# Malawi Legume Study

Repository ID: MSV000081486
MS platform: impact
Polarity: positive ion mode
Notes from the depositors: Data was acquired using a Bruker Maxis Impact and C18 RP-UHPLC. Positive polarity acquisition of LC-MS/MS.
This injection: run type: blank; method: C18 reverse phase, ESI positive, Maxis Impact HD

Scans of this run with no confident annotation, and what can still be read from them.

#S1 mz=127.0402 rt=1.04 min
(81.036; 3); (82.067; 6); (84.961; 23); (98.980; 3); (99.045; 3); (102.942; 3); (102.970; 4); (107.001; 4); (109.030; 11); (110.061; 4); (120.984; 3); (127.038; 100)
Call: Best ion formula, uncertain: C6H7O3+.

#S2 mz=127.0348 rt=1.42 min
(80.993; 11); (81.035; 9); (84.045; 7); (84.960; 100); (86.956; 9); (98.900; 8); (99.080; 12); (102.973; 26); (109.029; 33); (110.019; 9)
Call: Precursor loses C2H6O to 80.993. Formula: undetermined. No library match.

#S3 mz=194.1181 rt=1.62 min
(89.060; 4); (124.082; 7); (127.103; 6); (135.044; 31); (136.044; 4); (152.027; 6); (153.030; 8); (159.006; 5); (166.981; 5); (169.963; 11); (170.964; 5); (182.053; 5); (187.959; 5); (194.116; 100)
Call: Best ion formula, uncertain: C11H16NO2+.

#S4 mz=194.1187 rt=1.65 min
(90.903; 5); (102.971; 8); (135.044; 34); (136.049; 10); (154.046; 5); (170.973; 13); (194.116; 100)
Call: Best ion formula, uncertain: C11H16NO2+. A better scan would help confirm this.

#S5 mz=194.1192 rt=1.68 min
(135.044; 52) C8H7O2+ loss of C3H9N; (136.047; 4); (163.166; 6); (165.007; 6); (169.971; 6); (170.973; 5); (176.017; 4); (177.111; 3); (190.960; 3); (194.116; 100) C11H16NO2+ (precursor)
Call: Best ion formula, uncertain: C11H16NO2+. A better scan would help confirm this.

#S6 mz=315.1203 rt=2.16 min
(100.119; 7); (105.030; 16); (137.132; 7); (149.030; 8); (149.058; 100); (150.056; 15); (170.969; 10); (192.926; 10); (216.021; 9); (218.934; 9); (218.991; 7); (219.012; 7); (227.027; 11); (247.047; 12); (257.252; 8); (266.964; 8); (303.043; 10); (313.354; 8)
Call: Best ion formula, uncertain: C18H19O5+. A better scan would help confirm this.

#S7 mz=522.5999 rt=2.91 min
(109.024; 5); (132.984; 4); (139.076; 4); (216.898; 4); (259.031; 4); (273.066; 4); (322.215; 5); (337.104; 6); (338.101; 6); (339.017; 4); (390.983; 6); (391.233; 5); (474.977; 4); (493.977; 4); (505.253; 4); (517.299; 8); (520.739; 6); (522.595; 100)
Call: Best ion formula, uncertain: C36H76N+. A better scan would help confirm this.

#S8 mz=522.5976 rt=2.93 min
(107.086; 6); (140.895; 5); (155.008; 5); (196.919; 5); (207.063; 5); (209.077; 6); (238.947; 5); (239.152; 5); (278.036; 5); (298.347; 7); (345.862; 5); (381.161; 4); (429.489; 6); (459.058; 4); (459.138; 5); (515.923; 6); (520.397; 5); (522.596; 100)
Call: Best ion formula, uncertain: C36H76N+.

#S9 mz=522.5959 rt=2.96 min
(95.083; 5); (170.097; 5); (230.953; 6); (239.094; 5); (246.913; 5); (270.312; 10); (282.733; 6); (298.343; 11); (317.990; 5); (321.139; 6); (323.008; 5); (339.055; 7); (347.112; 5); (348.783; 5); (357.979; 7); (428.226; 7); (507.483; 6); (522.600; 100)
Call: Best ion formula, uncertain: C36H76N+. A better scan would help confirm this.

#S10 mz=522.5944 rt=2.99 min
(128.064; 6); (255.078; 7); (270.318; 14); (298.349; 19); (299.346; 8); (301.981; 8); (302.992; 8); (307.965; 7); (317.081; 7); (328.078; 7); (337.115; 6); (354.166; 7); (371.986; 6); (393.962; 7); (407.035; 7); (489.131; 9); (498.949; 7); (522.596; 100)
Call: Best ion formula, uncertain: C36H76N+. A better scan would help confirm this.

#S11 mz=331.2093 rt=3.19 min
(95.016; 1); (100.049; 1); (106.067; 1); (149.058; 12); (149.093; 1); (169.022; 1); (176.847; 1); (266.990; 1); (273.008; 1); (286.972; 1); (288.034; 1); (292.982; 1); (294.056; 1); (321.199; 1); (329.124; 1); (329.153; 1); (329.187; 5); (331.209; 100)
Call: Low-mass fragments fit 100.049 C3H6N3O+. Formula: undetermined. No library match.

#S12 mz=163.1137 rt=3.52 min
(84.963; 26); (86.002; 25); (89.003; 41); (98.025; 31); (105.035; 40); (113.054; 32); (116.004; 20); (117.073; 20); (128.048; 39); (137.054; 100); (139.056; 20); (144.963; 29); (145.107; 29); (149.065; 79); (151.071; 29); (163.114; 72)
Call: Precursor loses C2H6O to 117.073. Formula: undetermined. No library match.

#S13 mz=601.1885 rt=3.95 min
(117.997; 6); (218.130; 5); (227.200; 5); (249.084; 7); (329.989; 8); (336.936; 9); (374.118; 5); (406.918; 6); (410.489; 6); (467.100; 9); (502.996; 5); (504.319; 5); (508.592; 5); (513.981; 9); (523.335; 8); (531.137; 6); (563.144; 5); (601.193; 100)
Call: Best ion formula, uncertain: C28H34NaO13+. A better scan would help confirm this.

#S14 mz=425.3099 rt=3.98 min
(113.958; 8); (117.091; 100) C6H13O2+; (135.116; 8) C10H15+; (154.945; 8); (175.133; 85) C9H19O3+; (197.022; 10); (233.181; 25); (251.182; 12); (271.980; 8); (291.212; 18); (309.223; 10); (311.046; 13); (323.050; 8); (324.335; 12); (333.084; 11); (367.279; 9); (394.072; 10); (425.312; 50) C21H45O8+ (precursor)
Call: [M+H]+ of C21H44O8, probably PPG (7), CC(O)COC(C)COC(C)COC(C)COC(C)COC(C)COC(C)CO.
Ranked candidates for C21H44O8 [M+H]+: PPG (7), CC(O)COC(C)COC(C)COC(C)COC(C)COC(C)COC(C)CO 0.85 | other 0.15

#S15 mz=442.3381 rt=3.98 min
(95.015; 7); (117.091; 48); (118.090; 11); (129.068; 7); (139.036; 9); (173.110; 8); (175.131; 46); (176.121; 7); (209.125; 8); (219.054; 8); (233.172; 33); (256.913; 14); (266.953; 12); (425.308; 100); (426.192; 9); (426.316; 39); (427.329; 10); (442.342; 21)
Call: [M+NH4]+ of C21H44O8, probably PPG (7), CC(O)COC(C)COC(C)COC(C)COC(C)COC(C)COC(C)CO.

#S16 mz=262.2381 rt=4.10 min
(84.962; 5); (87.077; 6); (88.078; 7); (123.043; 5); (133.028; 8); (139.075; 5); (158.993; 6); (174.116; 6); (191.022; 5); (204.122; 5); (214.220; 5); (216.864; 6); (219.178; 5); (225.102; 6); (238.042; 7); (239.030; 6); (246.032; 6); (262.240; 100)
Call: Best ion formula, uncertain: C14H32NO3+. A better scan would help confirm this.

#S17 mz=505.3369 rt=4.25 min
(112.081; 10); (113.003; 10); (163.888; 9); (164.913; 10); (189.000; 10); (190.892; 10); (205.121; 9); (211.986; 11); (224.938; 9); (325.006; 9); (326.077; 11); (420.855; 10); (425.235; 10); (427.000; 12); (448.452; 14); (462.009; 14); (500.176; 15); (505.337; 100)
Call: Ion formula C24H50NaO9+; adduct and structure open. Another ion of the same compound would help confirm this.

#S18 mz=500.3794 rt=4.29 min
(90.977; 9); (117.090; 44) C6H13O2+; (118.092; 9); (128.060; 9); (150.955; 11); (173.119; 9) C9H17O3+; (175.133; 45) C9H19O3+; (176.137; 20); (233.175; 24) C12H25O4+; (270.109; 9); (281.160; 10); (313.271; 13); (403.000; 11); (440.236; 13); (483.350; 100) C24H51O9+ loss of NH3; (484.362; 14); (485.353; 15); (500.376; 40) C24H54NO9+ (precursor)
Call: [M+NH4]+ of C24H50O9; a weak lead is PPG (8), CC(O)COC(C)COC(C)COC(C)COC(C)COC(C)COC(C)COC(C)CO or something close to it.
Ranked candidates for C24H50O9 [M+NH4]+: PPG (8), CC(O)COC(C)COC(C)COC(C)COC(C)COC(C)COC(C)COC(C)CO 0.43 | other 0.57

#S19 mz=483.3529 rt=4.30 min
(99.081; 12) C6H11O+; (115.062; 6); (117.092; 100) C6H13O2+; (118.090; 8); (157.128; 5); (175.135; 52); (176.136; 25); (233.174; 36) C12H25O4+; (234.159; 6); (309.218; 7); (343.079; 5); (350.136; 7); (350.654; 5); (384.121; 5); (425.316; 6); (427.096; 5); (463.007; 8); (483.355; 19) C24H51O9+ (precursor)
Call: [M+H]+ of C24H50O9, probably PPG (8), CC(O)COC(C)COC(C)COC(C)COC(C)COC(C)COC(C)COC(C)CO. Class: Organooxygen compounds.
Ranked candidates for C24H50O9 [M+H]+: PPG (8), CC(O)COC(C)COC(C)COC(C)COC(C)COC(C)COC(C)COC(C)CO 0.85 | CC(O)COC(C)COC(C)COC(C)COCC(C)OCC(C)OCC(C)OCC(C)O 0.04 | other 0.11

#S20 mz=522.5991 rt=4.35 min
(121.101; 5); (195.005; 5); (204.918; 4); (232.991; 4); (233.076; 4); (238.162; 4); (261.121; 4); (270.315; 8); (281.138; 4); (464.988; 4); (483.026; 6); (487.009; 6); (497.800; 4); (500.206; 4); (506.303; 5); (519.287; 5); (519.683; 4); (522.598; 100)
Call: Best ion formula, uncertain: C36H76N+.

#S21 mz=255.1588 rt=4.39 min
(95.084; 8); (116.054; 8); (135.115; 10); (137.091; 9); (145.098; 9); (147.088; 9); (148.122; 8); (149.127; 10); (151.148; 8) C11H19+ loss of CH5NaO4; (182.032; 11); (193.161; 14); (195.140; 100) C12H19O2+ loss of H5NaO2; (227.124; 12); (228.908; 9); (237.146; 10) C12H22NaO3+ loss of H2O; (239.123; 10); (246.112; 8); (251.010; 11)
Call: Best ion formula, uncertain: C12H24NaO4+. A better scan would help confirm this.

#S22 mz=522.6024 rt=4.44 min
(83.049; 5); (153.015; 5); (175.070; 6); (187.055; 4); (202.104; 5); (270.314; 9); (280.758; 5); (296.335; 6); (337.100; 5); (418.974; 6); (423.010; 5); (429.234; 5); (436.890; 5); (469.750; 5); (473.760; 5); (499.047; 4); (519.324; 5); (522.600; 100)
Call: Best ion formula, uncertain: C36H76N+. A better scan would help confirm this.

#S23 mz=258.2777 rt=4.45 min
(97.100; 5) C7H13+ loss of C9H23NO; (123.078; 5); (167.993; 7); (195.016; 7); (203.073; 5); (211.983; 6); (216.111; 7); (223.170; 6); (225.144; 6); (233.929; 6); (234.948; 5); (235.995; 5); (240.267; 70) C16H34N+ loss of H2O; (241.272; 13); (245.068; 6); (246.968; 5); (254.991; 6); (258.277; 100) C16H36NO+ (precursor)
Call: Ion C16H36NO+, likely [M+H]+ of C16H35NO; structure open. A better scan would help confirm this.
Ranked candidates for C16H35NO [M+H]+: 1-aminohexadecan-2-ol, CCCCCCCCCCCCCCC(O)CN 0.16 | other 0.84

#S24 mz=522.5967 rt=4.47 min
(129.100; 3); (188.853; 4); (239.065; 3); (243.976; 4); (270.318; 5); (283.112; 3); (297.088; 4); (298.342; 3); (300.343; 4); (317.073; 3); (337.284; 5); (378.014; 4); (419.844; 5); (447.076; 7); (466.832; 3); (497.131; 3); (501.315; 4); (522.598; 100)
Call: Best ion formula, uncertain: C36H76N+.

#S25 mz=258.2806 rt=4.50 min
(77.044; 12); (83.053; 8); (149.135; 9); (152.155; 7); (162.053; 8); (163.028; 7); (181.126; 8); (205.166; 12); (215.145; 8); (217.044; 6); (221.029; 7); (233.050; 7); (240.269; 100) C16H34N+ loss of H2O; (241.276; 19); (243.094; 6); (248.993; 6); (252.963; 8); (258.281; 90) C16H36NO+ (precursor)
Call: Best ion formula, uncertain: C16H36NO+.
